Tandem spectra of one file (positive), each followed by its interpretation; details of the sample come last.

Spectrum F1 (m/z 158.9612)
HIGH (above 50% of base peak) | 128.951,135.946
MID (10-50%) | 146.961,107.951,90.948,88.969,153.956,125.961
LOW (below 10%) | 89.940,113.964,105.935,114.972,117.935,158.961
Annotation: Reads as inorganic or metal-containing ion. Estimated probability 0.80. Eluted at 106 s.

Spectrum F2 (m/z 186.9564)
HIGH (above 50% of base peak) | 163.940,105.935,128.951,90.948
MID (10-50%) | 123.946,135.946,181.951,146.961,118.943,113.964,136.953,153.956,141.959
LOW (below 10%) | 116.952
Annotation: Reads as inorganic or metal-containing ion. Estimated probability 0.80. Eluted at 109 s.

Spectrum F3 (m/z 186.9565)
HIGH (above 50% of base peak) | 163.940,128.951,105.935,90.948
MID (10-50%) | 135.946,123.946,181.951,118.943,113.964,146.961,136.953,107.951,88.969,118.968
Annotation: Reads as inorganic or metal-containing ion. Estimated probability 0.80. Eluted at 114 s.

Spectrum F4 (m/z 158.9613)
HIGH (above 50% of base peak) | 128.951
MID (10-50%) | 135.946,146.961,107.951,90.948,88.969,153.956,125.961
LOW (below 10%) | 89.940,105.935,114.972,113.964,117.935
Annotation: Reads as inorganic or metal-containing ion. Estimated probability 0.80. Eluted at 116 s.

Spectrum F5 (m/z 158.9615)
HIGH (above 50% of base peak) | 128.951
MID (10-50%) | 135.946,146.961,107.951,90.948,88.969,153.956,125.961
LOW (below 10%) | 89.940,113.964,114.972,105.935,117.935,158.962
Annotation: Reads as inorganic or metal-containing ion. Estimated probability 0.80. Eluted at 121 s.

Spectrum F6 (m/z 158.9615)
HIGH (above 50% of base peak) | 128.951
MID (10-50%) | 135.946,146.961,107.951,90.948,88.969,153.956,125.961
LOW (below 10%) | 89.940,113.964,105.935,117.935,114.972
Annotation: Reads as inorganic or metal-containing ion. Estimated probability 0.80. Eluted at 127 s.

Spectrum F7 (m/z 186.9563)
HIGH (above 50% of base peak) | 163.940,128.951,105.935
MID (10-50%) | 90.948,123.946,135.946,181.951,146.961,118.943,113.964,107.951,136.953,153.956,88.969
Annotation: Reads as inorganic or metal-containing ion. Estimated probability 0.80. Eluted at 128 s.

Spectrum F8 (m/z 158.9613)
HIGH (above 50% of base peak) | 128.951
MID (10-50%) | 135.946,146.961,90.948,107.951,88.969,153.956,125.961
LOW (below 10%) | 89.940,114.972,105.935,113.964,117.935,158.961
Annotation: Reads as inorganic or metal-containing ion. Estimated probability 0.80. Eluted at 132 s.

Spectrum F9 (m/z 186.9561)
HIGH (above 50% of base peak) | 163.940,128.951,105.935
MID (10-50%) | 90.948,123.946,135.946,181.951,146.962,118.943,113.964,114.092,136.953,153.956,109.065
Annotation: Reads as inorganic or metal-containing ion. Estimated probability 0.80. Eluted at 134 s.

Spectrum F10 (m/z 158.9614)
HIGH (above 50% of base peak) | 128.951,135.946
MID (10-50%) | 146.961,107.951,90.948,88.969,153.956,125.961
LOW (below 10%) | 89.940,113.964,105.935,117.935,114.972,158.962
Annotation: Reads as inorganic or metal-containing ion. Estimated probability 0.80. Eluted at 138 s.

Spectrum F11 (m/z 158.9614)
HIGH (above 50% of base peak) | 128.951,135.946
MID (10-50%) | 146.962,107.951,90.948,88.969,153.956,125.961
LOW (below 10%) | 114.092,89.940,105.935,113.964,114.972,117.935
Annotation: Reads as inorganic or metal-containing ion. Estimated probability 0.80. Eluted at 143 s.

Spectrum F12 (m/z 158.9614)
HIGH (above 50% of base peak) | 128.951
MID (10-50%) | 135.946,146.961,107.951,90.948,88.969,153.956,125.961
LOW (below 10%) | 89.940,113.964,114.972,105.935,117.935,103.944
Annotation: Reads as inorganic or metal-containing ion. Estimated probability 0.80. Eluted at 148 s.

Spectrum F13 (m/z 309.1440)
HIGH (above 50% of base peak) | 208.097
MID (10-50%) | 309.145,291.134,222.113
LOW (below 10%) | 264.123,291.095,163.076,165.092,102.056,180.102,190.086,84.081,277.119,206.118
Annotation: Ion formula probably C15H21N2O5+. This scan alone may not settle the call. Estimated probability 0.65. Eluted at 158 s.
Annotated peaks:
  163.076: C10H11O2+
  165.092: C10H13O2+
  208.097: C11H14NO3+
  222.113: C12H16NO3+ (loss of C3H5NO2)
  264.123: C14H18NO4+ (loss of CH3NO)
  291.134: C15H19N2O4+ (loss of H2O)
  309.145: precursor

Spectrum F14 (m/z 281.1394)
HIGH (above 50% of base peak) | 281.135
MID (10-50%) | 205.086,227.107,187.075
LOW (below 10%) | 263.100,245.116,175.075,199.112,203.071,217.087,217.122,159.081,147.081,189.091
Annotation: Ranked ion formulas (unconfirmed): C15H21O5+ (76% of fragment height). If right, neutral C15H20O5, [M+H]+. Assuming C15H21O5+: fragment formulas: 227.107 C15H15O2+, 217.122 C14H17O2+, 217.087 C13H13O3+, 205.086 C12H13O3+, 203.071 C12H11O3+, 199.112 C14H15O+, 189.091 C12H13O2+, 187.075 C12H11O2+, 175.075 C11H11O2+, 159.081 C11H11O+, 147.081 C10H11O+. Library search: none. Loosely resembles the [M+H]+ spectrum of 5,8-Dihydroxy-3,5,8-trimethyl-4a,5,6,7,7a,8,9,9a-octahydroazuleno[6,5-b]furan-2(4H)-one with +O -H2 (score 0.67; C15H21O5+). Eluted at 163 s.

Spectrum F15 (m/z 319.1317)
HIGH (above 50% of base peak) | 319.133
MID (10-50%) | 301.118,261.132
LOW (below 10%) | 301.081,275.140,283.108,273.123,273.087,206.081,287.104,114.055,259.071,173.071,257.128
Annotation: Fragments with one fitting formula: 114.055 C5H8NO2+. Formula: undetermined. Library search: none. Eluted at 163 s.

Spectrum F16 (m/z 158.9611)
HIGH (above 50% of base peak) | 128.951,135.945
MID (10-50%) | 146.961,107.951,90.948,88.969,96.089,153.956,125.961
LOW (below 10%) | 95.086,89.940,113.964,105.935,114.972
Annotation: Reads as inorganic or metal-containing ion. Estimated probability 0.80. Eluted at 164 s.

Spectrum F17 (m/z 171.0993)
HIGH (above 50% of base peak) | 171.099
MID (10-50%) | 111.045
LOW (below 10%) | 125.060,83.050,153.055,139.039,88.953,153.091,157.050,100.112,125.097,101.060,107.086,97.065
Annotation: Fragments with one fitting formula: 101.060 C5H9O2+. Formula: undetermined. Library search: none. Eluted at 165 s.

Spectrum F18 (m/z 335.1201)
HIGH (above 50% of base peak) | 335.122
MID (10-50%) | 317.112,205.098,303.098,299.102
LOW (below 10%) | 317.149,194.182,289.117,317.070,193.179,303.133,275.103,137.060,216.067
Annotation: Mass differences fit CH2O2 to 289.117. Ranked ion formulas (unconfirmed): C14H20N2NaO6+ (61% of fragment height). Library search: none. Eluted at 167 s.

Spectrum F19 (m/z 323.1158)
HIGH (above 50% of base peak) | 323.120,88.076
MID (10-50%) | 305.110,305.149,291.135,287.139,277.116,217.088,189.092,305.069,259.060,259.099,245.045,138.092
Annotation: Mass differences fit HCl to 287.139. Fragments with one fitting formula: 88.076 C4H10NO+. Formula: undetermined. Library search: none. Eluted at 169 s.

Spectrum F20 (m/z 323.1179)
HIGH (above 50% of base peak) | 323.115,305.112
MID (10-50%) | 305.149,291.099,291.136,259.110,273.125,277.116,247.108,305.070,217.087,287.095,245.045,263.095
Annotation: Formula: undetermined. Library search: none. Eluted at 171 s.

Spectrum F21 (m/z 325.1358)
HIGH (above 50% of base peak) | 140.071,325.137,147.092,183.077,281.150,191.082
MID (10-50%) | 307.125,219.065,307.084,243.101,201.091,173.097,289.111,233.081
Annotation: Mass differences fit H2O to 307.125. Fragments with one fitting formula: 147.092 C9H11N2+. Ranked ion formulas (unconfirmed): C13H22N2NaO6+ (73% of fragment height). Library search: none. Eluted at 173 s.

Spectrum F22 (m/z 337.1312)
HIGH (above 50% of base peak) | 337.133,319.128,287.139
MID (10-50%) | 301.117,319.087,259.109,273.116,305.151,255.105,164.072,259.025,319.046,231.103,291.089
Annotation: Mass differences fit C2H6O to 291.089, CH2O2 + H2O to 273.116. Formula: undetermined. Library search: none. Eluted at 176 s.

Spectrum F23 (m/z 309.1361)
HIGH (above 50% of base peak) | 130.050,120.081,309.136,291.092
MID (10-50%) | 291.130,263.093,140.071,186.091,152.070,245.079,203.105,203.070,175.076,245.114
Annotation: Fragments with one fitting formula: 120.081 C8H10N+. Commonly read as 120.081 (phenylalanine immonium), though other structures fit. Formula: undetermined. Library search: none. Eluted at 178 s.

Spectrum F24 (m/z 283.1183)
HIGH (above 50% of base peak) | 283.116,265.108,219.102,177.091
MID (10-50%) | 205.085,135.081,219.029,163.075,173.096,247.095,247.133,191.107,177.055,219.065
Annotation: Mass differences fit H2O to 265.108. Ranked ion formulas (unconfirmed): C14H19O6+ (66% of fragment height); C15H15N4O2+ (58% of fragment height). If right, neutral C14H18O6, [M+H]+. Assuming C14H19O6+: fragments: 265.108 C14H17O5+, 219.102 C13H15O3+, 219.065 C12H11O4+, 191.107 C12H15O2+, 177.091 C11H13O2+, 177.055 C10H9O3+, 173.096 C12H13O+, 163.075 C10H11O2+, 135.081 C9H11O+. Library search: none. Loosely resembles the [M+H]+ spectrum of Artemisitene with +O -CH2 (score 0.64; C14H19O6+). Eluted at 178 s.

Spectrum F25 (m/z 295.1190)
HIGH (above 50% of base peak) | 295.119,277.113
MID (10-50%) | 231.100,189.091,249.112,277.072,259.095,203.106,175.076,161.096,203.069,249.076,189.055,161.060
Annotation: Probably not a sample metabolite as such: calcium adduct ion, CaC12H24O4Na+. Estimated probability 0.55. Eluted at 179 s.

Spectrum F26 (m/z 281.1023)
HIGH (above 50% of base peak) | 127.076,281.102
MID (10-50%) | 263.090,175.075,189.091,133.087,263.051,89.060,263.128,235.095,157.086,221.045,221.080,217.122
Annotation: Ion formula probably C14H17O6+. This scan alone may not settle the call. Estimated probability 0.83. Eluted at 179 s.
Annotated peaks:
  89.060: C4H9O2+
  127.076: C7H11O2+
  133.087: C6H13O3+
  157.086: C8H13O3+
  175.075: C11H11O2+
  189.091: C12H13O2+ (loss of C2H4O4)
  221.045: C11H9O5+ (loss of C3H8O)
  281.102: precursor

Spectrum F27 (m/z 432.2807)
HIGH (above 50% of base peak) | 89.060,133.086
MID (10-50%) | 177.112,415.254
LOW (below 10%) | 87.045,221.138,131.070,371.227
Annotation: [M+NH4]+ of C18H38O10, probably Nonaethylene glycol, OCCOCCOCCOCCOCCOCCOCCOCCOCCO. Likely class: Organooxygen compounds. Estimated probability 0.88. Eluted at 182 s.
Candidates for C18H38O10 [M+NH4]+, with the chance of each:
  Nonaethylene glycol, OCCOCCOCCOCCOCCOCCOCCOCCOCCO, p=0.88
  not listed, p=0.12
Annotated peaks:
  87.045: C4H7O2+
  89.060: C4H9O2+ (piece *CCOCCO)
  133.086: C6H13O3+ (piece *CCOCCOCCO)
  177.112: C8H17O4+ (piece *CCOCCOCCOCCO)
  415.254: C18H39O10+ (loss of NH3)

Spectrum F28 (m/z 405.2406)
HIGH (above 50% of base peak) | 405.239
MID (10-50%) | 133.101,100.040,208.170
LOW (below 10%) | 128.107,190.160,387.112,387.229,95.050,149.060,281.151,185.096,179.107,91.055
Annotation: Ion formula probably C22H33N2O5+. Estimated probability 0.65. Eluted at 183 s.
Annotated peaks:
  91.055: C7H7+
  95.050: C6H7O+
  100.040: C4H6NO2+
  128.107: C7H14NO+
  133.101: C10H13+
  149.060: C9H9O2+
  179.107: C11H15O2+
  185.096: C13H13O+
  190.160: C13H20N+
  208.170: C13H22NO+
  281.151: C14H21N2O4+
  387.229: C22H31N2O4+ (loss of H2O)
  405.239: precursor

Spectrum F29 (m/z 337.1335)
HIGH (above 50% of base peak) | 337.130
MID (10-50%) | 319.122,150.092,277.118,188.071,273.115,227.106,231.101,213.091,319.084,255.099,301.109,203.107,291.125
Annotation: Probably not a sample metabolite as such: calcium adduct ion, CaC17H24NO2Na+. Estimated probability 0.57. Eluted at 185 s.

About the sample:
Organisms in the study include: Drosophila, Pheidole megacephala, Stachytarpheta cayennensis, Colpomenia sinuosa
MS platform: Q Exactive
Preparation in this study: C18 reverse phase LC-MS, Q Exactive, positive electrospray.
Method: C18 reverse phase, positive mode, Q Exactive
Material: seawater dissolved organic matter
Extract: methanol (100%)
Latitude and longitude as deposited: 21.62 N, 158.02 W
Dataset: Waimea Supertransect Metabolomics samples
